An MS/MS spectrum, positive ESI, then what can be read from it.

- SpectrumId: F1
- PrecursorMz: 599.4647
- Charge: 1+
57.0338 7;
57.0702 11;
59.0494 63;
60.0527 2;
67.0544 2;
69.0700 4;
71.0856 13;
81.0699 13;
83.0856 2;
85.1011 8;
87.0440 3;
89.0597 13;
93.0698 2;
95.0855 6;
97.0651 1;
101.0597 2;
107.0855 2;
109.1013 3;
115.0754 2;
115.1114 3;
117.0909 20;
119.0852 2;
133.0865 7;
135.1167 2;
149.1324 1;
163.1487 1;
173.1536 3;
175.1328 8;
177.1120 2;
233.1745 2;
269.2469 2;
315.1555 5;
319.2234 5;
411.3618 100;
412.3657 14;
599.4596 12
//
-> Tentative composition C38H63O5+. This scan alone may not settle the call. Confidence 0.77. Elutes at 10.1 min.
Possible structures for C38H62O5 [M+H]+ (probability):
  10% CCC(CCC(C)C1CCC2C3C(=O)C=C4CC(OC(=O)CCCCCCCC(=O)O)CCC4(C)C3CCC12C)C(C)C (in silico)
  5% CCCCCCCCCCCCC=CC12C(=O)OC3(C)OC4(C)OC(=O)C(=CC1CCCCCCCCCCCC)C4C32
  85% none of these
Peak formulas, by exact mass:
  57.0338: C3H5O+
  57.0702: C4H9+
  59.0494: C3H7O+
  71.0856: C5H11+
  81.0699: C6H9+
  85.1011: C6H13+
  95.0855: C7H11+
  117.0909: C6H13O2+
  175.1328: C9H19O3+
  411.3618: C29H47O+
  599.4596: precursor

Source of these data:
Source given for the study: built environment
MS platform: Q Exactive
Extract: 50% ethanol
Material: metal surface swab
Setting: office building
Surface location: door_handle_labOrOffice
Method: C18 positive ESI Q Exactive Plus
Data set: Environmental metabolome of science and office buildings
